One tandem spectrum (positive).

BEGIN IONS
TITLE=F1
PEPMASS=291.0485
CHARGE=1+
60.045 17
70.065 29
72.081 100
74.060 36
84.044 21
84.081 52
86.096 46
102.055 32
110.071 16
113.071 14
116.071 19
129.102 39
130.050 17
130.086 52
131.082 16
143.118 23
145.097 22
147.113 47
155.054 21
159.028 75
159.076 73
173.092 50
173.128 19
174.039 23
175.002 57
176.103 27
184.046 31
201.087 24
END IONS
Low-mass fragments fit 159.076 C6H11N2O3+, 130.050 C5H8NO3+, 116.071 C5H10NO2+, 113.071 C5H9N2O+, 102.055 C4H8NO2+, 86.096 C5H12N+, 84.081 C5H10N+, 84.044 C4H6NO+, 74.060 C3H8NO+, 72.081 C4H10N+, 70.065 C4H8N+, 60.045 C2H6NO+. Possible markers: 86.096 (leucine or isoleucine immonium), 84.081 (lysine or pipecolate immonium), 84.044 (glutamate or glutamine fragment). No confident formula. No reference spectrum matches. RT 22 s.

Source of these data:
Sample origin: Mus musculus
Mass spectrometer: Q-Exactive
Preparation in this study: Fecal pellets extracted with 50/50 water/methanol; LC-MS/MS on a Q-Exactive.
Run details: dose: 8 weeks; material: feces; genotype: LDLR knockout; treatment: room air control; time: collection 2; medium: high-fat diet; cage: 4; extract: 50/50 water/methanol; latitude and longitude as deposited: 32.84 N, 117.26 W; setting: On counter
Data set: Mouse Fecal Metabolites
Keywords: Mouse, Fecal, Feces
